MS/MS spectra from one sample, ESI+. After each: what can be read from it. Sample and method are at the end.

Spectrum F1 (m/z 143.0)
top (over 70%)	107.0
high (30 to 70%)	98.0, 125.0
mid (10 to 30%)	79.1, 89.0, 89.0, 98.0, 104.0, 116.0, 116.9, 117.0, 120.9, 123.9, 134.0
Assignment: Likely inorganic or metal-containing ion. (p = 0.65). Eluted at 1.6 min.

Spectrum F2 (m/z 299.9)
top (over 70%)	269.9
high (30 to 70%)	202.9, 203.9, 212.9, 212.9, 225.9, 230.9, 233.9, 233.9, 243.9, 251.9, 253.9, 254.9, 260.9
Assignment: Likely inorganic or metal-containing ion. (p = 0.65). Eluted at 1.7 min.

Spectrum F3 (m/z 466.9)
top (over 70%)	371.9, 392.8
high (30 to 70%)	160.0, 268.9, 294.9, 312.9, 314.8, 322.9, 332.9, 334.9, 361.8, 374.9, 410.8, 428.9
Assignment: Likely inorganic or metal-containing ion. (p = 0.65). Eluted at 2.2 min.

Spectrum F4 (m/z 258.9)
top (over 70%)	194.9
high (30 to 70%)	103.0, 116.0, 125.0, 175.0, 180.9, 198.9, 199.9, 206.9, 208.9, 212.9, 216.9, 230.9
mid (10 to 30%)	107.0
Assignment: Likely inorganic or metal-containing ion. (p = 0.65). Eluted at 2.1 min.

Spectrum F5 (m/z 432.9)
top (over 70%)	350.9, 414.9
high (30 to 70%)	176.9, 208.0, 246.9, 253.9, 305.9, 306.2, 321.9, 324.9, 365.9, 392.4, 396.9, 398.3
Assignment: Likely inorganic or metal-containing ion. (p = 0.65). Eluted at 1.5 min.

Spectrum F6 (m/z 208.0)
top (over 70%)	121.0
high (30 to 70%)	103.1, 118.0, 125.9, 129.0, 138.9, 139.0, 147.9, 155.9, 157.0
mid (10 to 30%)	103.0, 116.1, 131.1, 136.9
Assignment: Likely inorganic or metal-containing ion. (p = 0.65). Eluted at 1.6 min.

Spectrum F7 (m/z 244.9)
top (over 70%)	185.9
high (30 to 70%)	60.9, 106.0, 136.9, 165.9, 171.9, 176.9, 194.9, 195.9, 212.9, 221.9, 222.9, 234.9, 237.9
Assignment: Likely inorganic or metal-containing ion. (p = 0.65). Eluted at 1.4 min.

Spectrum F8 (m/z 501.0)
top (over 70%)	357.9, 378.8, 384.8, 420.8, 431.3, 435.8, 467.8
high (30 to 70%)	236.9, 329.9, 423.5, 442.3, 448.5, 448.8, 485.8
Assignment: Likely inorganic or metal-containing ion. (p = 0.65). Eluted at 1.2 min.

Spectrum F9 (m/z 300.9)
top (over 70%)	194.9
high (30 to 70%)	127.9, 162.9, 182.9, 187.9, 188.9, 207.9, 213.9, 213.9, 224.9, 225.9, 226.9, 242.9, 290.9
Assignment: Likely inorganic or metal-containing ion. (p = 0.65). Eluted at 1.5 min.

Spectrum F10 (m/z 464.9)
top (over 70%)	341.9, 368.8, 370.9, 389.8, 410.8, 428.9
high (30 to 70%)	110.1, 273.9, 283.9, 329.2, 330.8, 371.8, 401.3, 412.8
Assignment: Likely inorganic or metal-containing ion. (p = 0.65). Eluted at 1.5 min.

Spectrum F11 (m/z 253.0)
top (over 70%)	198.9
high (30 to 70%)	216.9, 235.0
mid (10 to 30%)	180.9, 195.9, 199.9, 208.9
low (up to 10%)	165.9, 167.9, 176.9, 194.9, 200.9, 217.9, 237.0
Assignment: Likely inorganic or metal-containing ion. (p = 0.65). Eluted at 1.6 min.

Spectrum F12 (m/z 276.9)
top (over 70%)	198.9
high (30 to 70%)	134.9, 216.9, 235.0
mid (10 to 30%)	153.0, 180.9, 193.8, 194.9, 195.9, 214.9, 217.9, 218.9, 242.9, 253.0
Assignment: Likely inorganic or metal-containing ion. (p = 0.65). Eluted at 2.2 min.

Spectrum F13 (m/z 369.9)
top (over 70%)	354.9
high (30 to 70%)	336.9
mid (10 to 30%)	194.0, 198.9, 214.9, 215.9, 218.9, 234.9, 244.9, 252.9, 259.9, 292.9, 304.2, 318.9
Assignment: Likely inorganic or metal-containing ion. (p = 0.65). Eluted at 1.4 min.

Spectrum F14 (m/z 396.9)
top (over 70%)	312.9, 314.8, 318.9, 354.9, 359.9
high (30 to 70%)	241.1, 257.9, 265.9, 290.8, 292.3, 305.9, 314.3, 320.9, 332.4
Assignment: Likely inorganic or metal-containing ion. (p = 0.65). Eluted at 1.8 min.

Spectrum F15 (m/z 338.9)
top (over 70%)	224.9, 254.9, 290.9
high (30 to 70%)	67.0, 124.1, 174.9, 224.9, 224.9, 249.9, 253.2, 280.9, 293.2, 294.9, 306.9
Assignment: Likely inorganic or metal-containing ion. (p = 0.65). Eluted at 1.8 min.

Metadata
The study covers: Acropora yongei, Pocillopora damicornis, Bryopsis, Halimeda
Acquired on: maXis
Study design: Laboratory experiment in which the coral Acropora yongei was placed in direct and indirect interaction with two algae species, another coral species, and cold temperature. The design tests how these interactions alter coral and algal metabolite profiles.
Sample: method: maXis instrument
Dataset: coral-algae laboratory interaction experiments
